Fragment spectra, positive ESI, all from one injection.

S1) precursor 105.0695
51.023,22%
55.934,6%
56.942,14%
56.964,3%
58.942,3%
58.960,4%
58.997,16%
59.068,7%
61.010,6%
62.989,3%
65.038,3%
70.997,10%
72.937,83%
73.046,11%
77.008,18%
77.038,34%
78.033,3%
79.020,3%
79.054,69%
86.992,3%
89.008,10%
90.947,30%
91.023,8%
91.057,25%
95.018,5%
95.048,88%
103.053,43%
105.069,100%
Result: Ion formula probably C8H9+. tR 10.0 min.

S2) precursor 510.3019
83.060,2%
86.096,19% (C5H12N+)
110.071,100% (C5H8N3+)
138.066,9% (C6H8N3O+)
166.060,3%
171.112,4% (C8H15N2O2+)
178.133,22% (C10H16N3+)
203.138,4%
206.128,6% (C11H16N3O+)
223.155,70% (C11H19N4O+)
223.180,3%
234.123,3%
251.149,80% (C12H19N4O2+)
284.194,3%
290.160,19% (C14H20N5O2+)
308.171,13% (C16H24N2O4+•)
393.259,5% (C19H33N6O3+ (C4H7NO3 lost))
421.254,10% (C20H33N6O4+ (C3H7NO2 lost))
492.289,2%
510.300,23% (precursor)
Result: [M+H]+ of C23H39N7O6; a weak lead is CC(C)CC(NC(=O)CNC(=O)C(CC(C)C)NC(=O)C(N)Cc1cnc[nH]1)C(=O)NC(C)C(=O)O or something close to it. Likely class: Polypeptides. Confidence 0.52. tR 10.0 min.
Ranked candidates for C23H39N7O6 [M+H]+: CC(C)CC(NC(=O)CNC(=O)C(CC(C)C)NC(=O)C(N)Cc1cnc[nH]1)C(=O)NC(C)C(=O)O 0.32; CCC(C)C(NC(=O)C(N)Cc1cnc[nH]1)C(=O)NCC(=O)NC(CC(C)C)C(=O)NC(C)C(=O)O (in silico) 0.03; other 0.65

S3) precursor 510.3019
86.096,18% (C5H12N+)
107.965,8%
110.071,100% (C5H8N3+)
111.074,25%
138.066,7% (C6H8N3O+)
171.113,4%
178.133,16% (C10H16N3+)
179.136,13%
223.154,47% (C11H19N4O+)
224.157,41%
251.149,48% (C12H19N4O2+)
252.152,47%
290.161,11% (C16H22N2O3+•)
291.163,14%
308.172,6%
309.172,9%
394.265,6% (C16H36N5O6+ (C7H4N2 lost))
422.257,7%
Result: Likely formula C23H39N7O6 ([M+H]+, ion C23H40N7O6+). Confidence 0.80. tR 10.0 min.
Ranked candidates for C23H39N7O6 [M+H]+: CC(C)CC(NC(=O)CNC(=O)C(CC(C)C)NC(=O)C(N)Cc1cnc[nH]1)C(=O)NC(C)C(=O)O 0.10; other 0.90

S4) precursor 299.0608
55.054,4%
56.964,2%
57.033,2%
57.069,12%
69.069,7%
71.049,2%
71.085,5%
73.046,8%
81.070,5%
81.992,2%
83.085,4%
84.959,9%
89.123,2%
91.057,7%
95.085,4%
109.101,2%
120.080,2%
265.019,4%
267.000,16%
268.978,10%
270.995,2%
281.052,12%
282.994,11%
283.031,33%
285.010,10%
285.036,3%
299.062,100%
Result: Low-mass fragments fit 95.085 C7H11+, 83.085 C6H11+, 81.070 C6H9+, 71.085 C5H11+, 71.049 C4H7O+, 69.069 C5H9+, 57.069 C4H9+, 57.033 C3H5O+, 55.054 C4H7+. Formula: undetermined. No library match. tR 10.0 min.

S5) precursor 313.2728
55.054,10% (C4H7+)
57.033,34% (C3H5O+)
57.069,100% (C4H9+)
67.054,12% (C5H7+)
69.069,15% (C5H9+)
71.085,58% (C5H11+)
81.069,19% (C6H9+)
83.085,16% (C6H11+)
84.959,9%
85.100,31% (C6H13+)
89.059,5%
91.056,3%
95.085,30% (C7H11+)
97.100,9% (C7H13+)
103.075,4% (C5H11O2+)
109.100,14% (C8H13+)
123.116,5% (C9H15+ (C10H22O3 lost))
239.236,2%
257.246,6% (C16H33O2+ (C3H4O lost))
266.998,5%
283.029,13%
297.045,3%
299.061,50%
300.062,6%
313.273,45% (precursor)
Result: Tentatively the lipid MG 16:0 (C19H38O4, [M+H-H2O]+). Confidence 0.63. tR 10.1 min.

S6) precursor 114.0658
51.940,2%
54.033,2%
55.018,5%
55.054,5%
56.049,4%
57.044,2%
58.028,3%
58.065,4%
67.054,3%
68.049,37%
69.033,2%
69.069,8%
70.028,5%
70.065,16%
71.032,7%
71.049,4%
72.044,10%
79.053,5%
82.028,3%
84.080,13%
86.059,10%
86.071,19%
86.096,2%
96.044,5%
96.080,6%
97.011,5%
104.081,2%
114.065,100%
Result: Likely formula C4H7N3O ([M+H]+, ion C4H8N3O+). tR 10.1 min.

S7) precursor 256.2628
55.054,3% (C4H7+)
56.964,3%
57.033,2% (C3H5O+ (C13H29N lost))
57.069,20% (C4H9+ (C12H25NO lost))
69.069,5% (C5H9+ (C11H25NO lost))
71.085,6% (C5H11+ (C11H23NO lost))
74.059,7% (C3H8NO+ (C13H26 lost))
83.085,3% (C6H11+ (C10H23NO lost))
84.959,9%
88.075,22% (C4H10NO+ (C12H24 lost))
95.085,2% (C7H11+ (C9H23NO lost))
97.101,2% (C7H13+ (C9H21NO lost))
102.084,2%
102.091,12% (C5H12NO+ (C11H22 lost))
108.044,2%
116.106,2% (C6H14NO+ (C10H20 lost))
214.931,3%
228.023,2%
229.001,6%
256.263,100% (precursor)
Result: [M+H]+ of C16H33NO; probably Palmitamide, CCCCCCCCCCCCCCCC(N)=O or a near isomer. Likely class: Fatty Acyls. Confidence 0.76. tR 10.1 min.
Ranked candidates for C16H33NO [M+H]+: Palmitamide, CCCCCCCCCCCCCCCC(N)=O 0.44; other 0.56

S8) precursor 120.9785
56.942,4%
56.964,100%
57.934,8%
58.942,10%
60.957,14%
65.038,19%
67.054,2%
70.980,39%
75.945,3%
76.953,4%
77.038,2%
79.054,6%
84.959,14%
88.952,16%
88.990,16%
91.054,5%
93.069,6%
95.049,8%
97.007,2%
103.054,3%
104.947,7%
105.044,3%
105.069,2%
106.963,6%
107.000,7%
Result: Reads as inorganic or metal-containing ion. A better scan would help confirm this. Confidence 0.78. tR 10.1 min.

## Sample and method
Species: Homo sapiens
Mass spectrometer: Orbitrap Fusion Lumos
Material: plasma (NIST RM 8231 suite)
Method: C18 HSS T3, positive mode
Group: suite 3 material C
Extract: cold ethanol protein precipitation
Study: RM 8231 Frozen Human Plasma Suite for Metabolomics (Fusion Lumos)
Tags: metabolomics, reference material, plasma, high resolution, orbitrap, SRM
